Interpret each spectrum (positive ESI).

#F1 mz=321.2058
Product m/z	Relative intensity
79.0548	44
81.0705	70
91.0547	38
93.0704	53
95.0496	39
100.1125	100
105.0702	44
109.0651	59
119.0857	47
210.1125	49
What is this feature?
Likely formula C19H28O4 ([M+H]+, ion C19H29O4+). Confidence 0.91. RT 6.9 min.
Annotated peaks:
  79.0548 C6H7+
  81.0705 C6H9+
  91.0547 C7H7+
  93.0704 C7H9+
  95.0496 C6H7O+
  105.0702 C8H9+
  109.0651 C7H9O+
  119.0857 C9H11+

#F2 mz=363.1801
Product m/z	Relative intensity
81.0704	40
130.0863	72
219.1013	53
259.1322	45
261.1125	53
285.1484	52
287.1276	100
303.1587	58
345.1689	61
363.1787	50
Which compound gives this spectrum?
Likely formula C20H26O6 ([M+H]+, ion C20H27O6+). Confidence 0.84. RT 6.9 min.
Annotated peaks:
  81.0704 C6H9+
  219.1013 C13H15O3+
  259.1322 C16H19O3+
  261.1125 C15H17O4+
  285.1484 C18H21O3+
  287.1276 C17H19O4+
  303.1587 C18H23O4+
  363.1787 C20H27O6+ (precursor)

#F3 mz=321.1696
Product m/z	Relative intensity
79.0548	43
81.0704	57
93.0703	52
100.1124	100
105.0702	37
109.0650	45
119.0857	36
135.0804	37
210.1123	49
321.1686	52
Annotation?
Composition C18H25O5+; not identified further. This scan alone may not settle the call. Confidence 0.97. RT 6.9 min.
Annotated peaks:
  79.0548 C6H7+
  81.0704 C6H9+
  93.0703 C7H9+
  105.0702 C8H9+
  109.0650 C7H9O+
  119.0857 C9H11+
  135.0804 C9H11O+
  321.1686 C18H25O5+ (precursor)

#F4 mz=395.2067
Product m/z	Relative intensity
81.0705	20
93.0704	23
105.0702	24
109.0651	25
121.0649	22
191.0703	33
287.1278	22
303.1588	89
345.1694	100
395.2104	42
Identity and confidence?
Low-mass fragments fit 121.0649 C8H9O+, 109.0651 C7H9O+, 105.0702 C8H9+, 93.0704 C7H9+, 81.0705 C6H9+. Formula: undetermined. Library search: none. RT 7.0 min.

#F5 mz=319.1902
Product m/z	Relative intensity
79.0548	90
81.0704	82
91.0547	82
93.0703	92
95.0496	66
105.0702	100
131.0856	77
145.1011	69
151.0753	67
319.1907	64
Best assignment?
Tentatively the lipid FA 18:6;O2 methyl ester (C19H26O4, [M+H]+). Confidence 0.51. RT 7.1 min.
Annotated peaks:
  79.0548 C6H7+
  81.0704 C6H9+
  91.0547 C7H7+
  93.0703 C7H9+
  95.0496 C6H7O+
  105.0702 C8H9+
  131.0856 C10H11+
  145.1011 C11H13+
  151.0753 C9H11O2+
  319.1907 C19H27O4+ (precursor)

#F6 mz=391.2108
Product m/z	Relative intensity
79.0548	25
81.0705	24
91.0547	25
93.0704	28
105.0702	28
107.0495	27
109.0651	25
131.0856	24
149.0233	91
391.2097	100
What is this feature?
Low-mass fragments fit 131.0856 C10H11+, 109.0651 C7H9O+, 107.0495 C7H7O+, 105.0702 C8H9+, 93.0704 C7H9+, 91.0547 C7H7+. Formula: undetermined. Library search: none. RT 7.2 min.

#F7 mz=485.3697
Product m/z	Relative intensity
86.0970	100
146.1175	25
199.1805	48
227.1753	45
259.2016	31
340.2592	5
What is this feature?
Tentatively COC(=O)C(CC(C)C)NC(=O)C(CC(C)C)NC(=O)C(CC(C)C)NC(=O)C(N)CC(C)C or a related isomer (C25H48N4O5, [M+H]+). Confidence 0.51. RT 7.2 min.
Annotated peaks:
  86.0970 C5H12N+
  146.1175 C7H16NO2+
  199.1805 C11H23N2O+
  227.1753 C12H23N2O2+
  259.2016 C13H27N2O3+
  340.2592 C18H34N3O3+
Candidates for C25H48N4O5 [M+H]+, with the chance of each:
  COC(=O)C(CC(C)C)NC(=O)C(CC(C)C)NC(=O)C(CC(C)C)NC(=O)C(N)CC(C)C 34%
  not listed 66%

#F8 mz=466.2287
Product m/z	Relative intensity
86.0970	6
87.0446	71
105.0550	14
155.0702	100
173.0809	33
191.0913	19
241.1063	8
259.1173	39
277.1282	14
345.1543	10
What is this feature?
[M+NH4]+ of C20H32O11, probably CC(O)CC(=O)OC(C)CC(=O)OC(C)CC(=O)OC(C)CC(=O)OC(C)CC(=O)O. Confidence 0.72. RT 7.2 min.
Annotated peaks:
  87.0446 C4H7O2+
  105.0550 C4H9O3+
  155.0702 C8H11O3+
  173.0809 C8H13O4+
  191.0913 C8H15O5+
  241.1063 C12H17O5+
  259.1173 C12H19O6+
  277.1282 C12H21O7+
  345.1543 C16H25O8+
Candidates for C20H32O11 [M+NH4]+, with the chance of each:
  CC(O)CC(=O)OC(C)CC(=O)OC(C)CC(=O)OC(C)CC(=O)OC(C)CC(=O)O 72%
  not listed 28%

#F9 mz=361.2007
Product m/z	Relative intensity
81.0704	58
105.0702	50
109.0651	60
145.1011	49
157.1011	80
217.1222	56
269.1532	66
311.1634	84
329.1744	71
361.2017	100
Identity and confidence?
Composition C21H29O5+; not identified further. Confidence 1.00. RT 7.2 min.
Annotated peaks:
  81.0704 C6H9+
  105.0702 C8H9+
  109.0651 C7H9O+
  145.1011 C11H13+
  157.1011 C12H13+
  217.1222 C14H17O2+
  269.1532 C18H21O2+
  329.1744 C20H25O4+
  361.2017 C21H29O5+ (precursor)

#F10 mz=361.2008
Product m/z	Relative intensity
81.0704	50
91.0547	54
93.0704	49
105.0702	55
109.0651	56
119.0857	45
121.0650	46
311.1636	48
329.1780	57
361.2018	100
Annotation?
Composition C21H29O5+; not identified further. Confidence 1.00. RT 7.3 min.
Annotated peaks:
  81.0704 C6H9+
  91.0547 C7H7+
  93.0704 C7H9+
  105.0702 C8H9+
  109.0651 C7H9O+
  119.0857 C9H11+
  121.0650 C8H9O+
  311.1636 C20H23O3+
  361.2018 C21H29O5+ (precursor)

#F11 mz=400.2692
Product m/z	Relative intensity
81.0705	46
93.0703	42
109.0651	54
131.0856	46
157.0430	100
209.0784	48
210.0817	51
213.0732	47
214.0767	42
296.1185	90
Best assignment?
Likely formula C21H34O6 ([M+NH4]+, ion C21H38NO6+). Confidence 0.79. RT 7.3 min.
Annotated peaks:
  81.0705 C6H9+
  93.0703 C7H9+
  109.0651 C7H9O+
  131.0856 C10H11+

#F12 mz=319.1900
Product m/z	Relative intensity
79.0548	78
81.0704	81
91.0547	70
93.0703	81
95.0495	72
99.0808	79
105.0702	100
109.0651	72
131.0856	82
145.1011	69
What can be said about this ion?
Tentatively the lipid FA 18:6;O2 methyl ester (C19H26O4, [M+H]+). Confidence 0.51. RT 7.4 min.
Annotated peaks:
  79.0548 C6H7+
  81.0704 C6H9+
  91.0547 C7H7+
  93.0703 C7H9+
  95.0495 C6H7O+
  99.0808 C6H11O+
  105.0702 C8H9+
  109.0651 C7H9O+
  131.0856 C10H11+
  145.1011 C11H13+

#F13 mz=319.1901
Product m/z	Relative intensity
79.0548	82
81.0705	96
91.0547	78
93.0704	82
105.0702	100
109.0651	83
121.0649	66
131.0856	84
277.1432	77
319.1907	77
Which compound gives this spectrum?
Tentatively the lipid FA 18:6;O2 methyl ester (C19H26O4, [M+H]+). Confidence 0.50. RT 7.5 min.
Annotated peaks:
  79.0548 C6H7+
  81.0705 C6H9+
  91.0547 C7H7+
  93.0704 C7H9+
  105.0702 C8H9+
  109.0651 C7H9O+
  121.0649 C8H9O+
  131.0856 C10H11+
  277.1432 C16H21O4+
  319.1907 C19H27O4+ (precursor)

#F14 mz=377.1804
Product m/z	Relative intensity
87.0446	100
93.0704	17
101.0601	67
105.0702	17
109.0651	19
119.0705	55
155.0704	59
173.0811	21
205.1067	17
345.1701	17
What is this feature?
Likely formula C17H28O9 ([M+H]+, ion C17H29O9+). Confidence 0.88. RT 7.5 min.
Annotated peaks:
  87.0446 C4H7O2+
  93.0704 C7H9+
  101.0601 C5H9O2+
  105.0702 C8H9+
  109.0651 C7H9O+
  119.0705 C5H11O3+
  155.0704 C8H11O3+
  173.0811 C8H13O4+
  205.1067 C9H17O5+
Candidates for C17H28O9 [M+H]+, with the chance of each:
  COC(=O)CC(C)OC(=O)CC(C)OC(=O)CC(C)OC(=O)CC(C)O (in silico) 6%
  COC(C)CC(=O)OC(C)CC(=O)OC(C)CC(=O)OC(C)CC(=O)O (in silico) 4%
  not listed 90%

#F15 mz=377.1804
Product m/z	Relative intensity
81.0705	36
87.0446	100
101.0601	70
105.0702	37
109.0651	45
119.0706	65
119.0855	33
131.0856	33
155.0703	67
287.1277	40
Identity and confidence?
Likely formula C17H28O9 ([M+H]+, ion C17H29O9+). Confidence 0.86. RT 7.6 min.
Annotated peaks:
  81.0705 C6H9+
  87.0446 C4H7O2+
  101.0601 C5H9O2+
  105.0702 C8H9+
  109.0651 C7H9O+
  119.0706 C5H11O3+
  119.0855 C9H11+
  131.0856 C10H11+
  155.0703 C8H11O3+
  287.1277 C17H19O4+
Candidates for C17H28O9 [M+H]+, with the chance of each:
  COC(=O)CC(C)OC(=O)CC(C)OC(=O)CC(C)OC(=O)CC(C)O (in silico) 6%
  COC(C)CC(=O)OC(C)CC(=O)OC(C)CC(=O)OC(C)CC(=O)O (in silico) 4%
  not listed 90%

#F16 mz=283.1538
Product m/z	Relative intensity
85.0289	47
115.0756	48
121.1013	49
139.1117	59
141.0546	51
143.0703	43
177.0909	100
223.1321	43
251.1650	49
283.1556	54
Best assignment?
Likely formula C15H22O5 ([M+H]+, ion C15H23O5+). Confidence 0.78. RT 7.6 min.
Annotated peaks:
  85.0289 C4H5O2+
  115.0756 C6H11O2+
  121.1013 C9H13+
  139.1117 C9H15O+
  141.0546 C7H9O3+
  143.0703 C7H11O3+
  177.0909 C11H13O2+
  283.1556 C15H23O5+ (precursor)
Candidates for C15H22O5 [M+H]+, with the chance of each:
  artemisinin, CC1CCC2C(C)C(=O)OC3OC4(C)CCC1C32OO4 12%
  not listed 88%

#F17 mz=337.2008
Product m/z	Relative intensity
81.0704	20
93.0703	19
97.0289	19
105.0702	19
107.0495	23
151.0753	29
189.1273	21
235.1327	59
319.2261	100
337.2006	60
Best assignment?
Likely formula C19H28O5 ([M+H]+, ion C19H29O5+). Confidence 0.77. RT 7.6 min.
Annotated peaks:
  81.0704 C6H9+
  93.0703 C7H9+
  97.0289 C5H5O2+
  105.0702 C8H9+
  107.0495 C7H7O+
  151.0753 C9H11O2+
  189.1273 C13H17O+
  235.1327 C14H19O3+
  337.2006 C19H29O5+ (precursor)

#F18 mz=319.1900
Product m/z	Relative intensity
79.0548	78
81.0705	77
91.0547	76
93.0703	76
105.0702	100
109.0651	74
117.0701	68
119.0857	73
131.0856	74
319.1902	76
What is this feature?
Tentatively the lipid FA 18:6;O2 methyl ester (C19H26O4, [M+H]+). Confidence 0.51. RT 7.7 min.
Annotated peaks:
  79.0548 C6H7+
  81.0705 C6H9+
  91.0547 C7H7+
  93.0703 C7H9+
  105.0702 C8H9+
  109.0651 C7H9O+
  117.0701 C9H9+
  119.0857 C9H11+
  131.0856 C10H11+
  319.1902 C19H27O4+ (precursor)

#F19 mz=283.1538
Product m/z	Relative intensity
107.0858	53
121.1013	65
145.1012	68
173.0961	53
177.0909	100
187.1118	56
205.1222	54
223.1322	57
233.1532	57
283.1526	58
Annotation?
Likely formula C15H22O5 ([M+H]+, ion C15H23O5+). Confidence 0.87. RT 7.7 min.
Annotated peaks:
  107.0858 C8H11+
  121.1013 C9H13+
  145.1012 C11H13+
  173.0961 C12H13O+
  177.0909 C11H13O2+
  187.1118 C13H15O+
  205.1222 C13H17O2+
  223.1322 C13H19O3+
  283.1526 C15H23O5+ (precursor)

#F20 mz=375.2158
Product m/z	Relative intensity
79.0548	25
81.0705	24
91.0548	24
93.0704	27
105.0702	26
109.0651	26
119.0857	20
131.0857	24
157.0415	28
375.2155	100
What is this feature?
Composition C22H31O5+; not identified further. Confidence 1.00. RT 7.7 min.
Annotated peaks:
  79.0548 C6H7+
  81.0705 C6H9+
  91.0548 C7H7+
  93.0704 C7H9+
  105.0702 C8H9+
  109.0651 C7H9O+
  119.0857 C9H11+
  131.0857 C10H11+
  375.2155 C22H31O5+ (precursor)

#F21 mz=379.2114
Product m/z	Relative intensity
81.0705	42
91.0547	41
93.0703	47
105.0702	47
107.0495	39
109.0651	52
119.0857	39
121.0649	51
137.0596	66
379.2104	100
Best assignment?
Likely formula C21H30O6 ([M+H]+, ion C21H31O6+). Confidence 0.74. RT 7.9 min.
Annotated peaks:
  81.0705 C6H9+
  91.0547 C7H7+
  93.0703 C7H9+
  105.0702 C8H9+
  107.0495 C7H7O+
  109.0651 C7H9O+
  119.0857 C9H11+
  121.0649 C8H9O+
  137.0596 C8H9O2+
  379.2104 C21H31O6+ (precursor)

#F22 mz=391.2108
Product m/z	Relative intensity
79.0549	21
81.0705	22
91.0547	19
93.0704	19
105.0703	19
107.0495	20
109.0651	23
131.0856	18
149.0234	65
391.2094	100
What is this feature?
Low-mass fragments fit 131.0856 C10H11+, 109.0651 C7H9O+, 107.0495 C7H7O+, 105.0703 C8H9+, 93.0704 C7H9+, 91.0547 C7H7+. Formula: undetermined. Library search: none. RT 7.9 min.

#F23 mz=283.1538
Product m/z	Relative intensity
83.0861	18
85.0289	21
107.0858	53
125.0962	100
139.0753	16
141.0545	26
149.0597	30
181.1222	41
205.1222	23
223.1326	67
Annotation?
Likely formula C15H22O5 ([M+H]+, ion C15H23O5+). Confidence 0.89. RT 7.9 min.
Annotated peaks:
  83.0861 C6H11+
  85.0289 C4H5O2+
  107.0858 C8H11+
  125.0962 C8H13O+
  139.0753 C8H11O2+
  141.0545 C7H9O3+
  149.0597 C9H9O2+
  181.1222 C11H17O2+
  205.1222 C13H17O2+
  223.1326 C13H19O3+

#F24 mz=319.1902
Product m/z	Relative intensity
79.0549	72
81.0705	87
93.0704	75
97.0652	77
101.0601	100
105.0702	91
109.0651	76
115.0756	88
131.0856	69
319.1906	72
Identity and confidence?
Tentatively the lipid FA 18:6;O2 methyl ester (C19H26O4, [M+H]+). Confidence 0.68. RT 7.9 min.
Annotated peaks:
  79.0549 C6H7+
  81.0705 C6H9+
  93.0704 C7H9+
  97.0652 C6H9O+
  101.0601 C5H9O2+
  105.0702 C8H9+
  109.0651 C7H9O+
  115.0756 C6H11O2+
  131.0856 C10H11+
  319.1906 C19H27O4+ (precursor)

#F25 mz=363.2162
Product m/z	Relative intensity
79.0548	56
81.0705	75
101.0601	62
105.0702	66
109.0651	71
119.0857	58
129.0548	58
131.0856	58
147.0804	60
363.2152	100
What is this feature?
Likely formula C21H30O5 ([M+H]+, ion C21H31O5+). Confidence 0.75. RT 7.9 min.
Annotated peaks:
  79.0548 C6H7+
  81.0705 C6H9+
  101.0601 C5H9O2+
  105.0702 C8H9+
  109.0651 C7H9O+
  119.0857 C9H11+
  129.0548 C6H9O3+
  131.0856 C10H11+
  147.0804 C10H11O+
  363.2152 C21H31O5+ (precursor)

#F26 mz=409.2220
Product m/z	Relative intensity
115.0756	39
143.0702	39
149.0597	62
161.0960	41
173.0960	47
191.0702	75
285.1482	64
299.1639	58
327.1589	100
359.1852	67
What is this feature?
Likely formula C22H32O7 ([M+H]+, ion C22H33O7+). Confidence 0.89. RT 7.9 min.
Annotated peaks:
  115.0756 C6H11O2+
  143.0702 C7H11O3+
  149.0597 C9H9O2+
  161.0960 C11H13O+
  173.0960 C12H13O+
  191.0702 C11H11O3+
  299.1639 C19H23O3+
  327.1589 C20H23O4+
  359.1852 C21H27O5+

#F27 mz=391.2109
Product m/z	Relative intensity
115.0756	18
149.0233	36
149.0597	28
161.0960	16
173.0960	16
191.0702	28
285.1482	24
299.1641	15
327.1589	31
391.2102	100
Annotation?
Low-mass fragments fit 115.0756 C6H11O2+. Formula: undetermined. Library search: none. RT 8.0 min.

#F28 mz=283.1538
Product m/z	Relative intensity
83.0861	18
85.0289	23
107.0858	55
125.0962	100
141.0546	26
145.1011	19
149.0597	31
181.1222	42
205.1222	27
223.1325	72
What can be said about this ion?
Likely formula C15H22O5 ([M+H]+, ion C15H23O5+). Confidence 0.88. RT 8.0 min.
Annotated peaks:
  83.0861 C6H11+
  85.0289 C4H5O2+
  107.0858 C8H11+
  125.0962 C8H13O+
  141.0546 C7H9O3+
  145.1011 C11H13+
  149.0597 C9H9O2+
  181.1222 C11H17O2+
  205.1222 C13H17O2+
  223.1325 C13H19O3+

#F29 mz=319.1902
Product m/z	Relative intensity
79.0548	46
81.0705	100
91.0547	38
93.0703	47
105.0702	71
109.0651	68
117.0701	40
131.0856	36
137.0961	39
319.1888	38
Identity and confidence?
Likely formula C19H26O4 ([M+H]+, ion C19H27O4+). Confidence 0.84. RT 8.0 min.
Annotated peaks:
  79.0548 C6H7+
  81.0705 C6H9+
  91.0547 C7H7+
  93.0703 C7H9+
  105.0702 C8H9+
  109.0651 C7H9O+
  117.0701 C9H9+
  131.0856 C10H11+
  137.0961 C9H13O+
  319.1888 C19H27O4+ (precursor)

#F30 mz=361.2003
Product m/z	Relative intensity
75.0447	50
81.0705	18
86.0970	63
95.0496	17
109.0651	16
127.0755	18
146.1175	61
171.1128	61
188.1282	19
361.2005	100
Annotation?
Low-mass fragments fit 171.1128 C8H15N2O2+, 146.1175 C7H16NO2+, 127.0755 C7H11O2+, 109.0651 C7H9O+, 95.0496 C6H7O+, 86.0970 C5H12N+. Formula: undetermined. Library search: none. RT 8.0 min.

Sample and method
Source given for the study: environmental samples
MS platform: Q Exactive
Material: seawater dissolved organic matter
Method: IODA acquisition, positive mode
Data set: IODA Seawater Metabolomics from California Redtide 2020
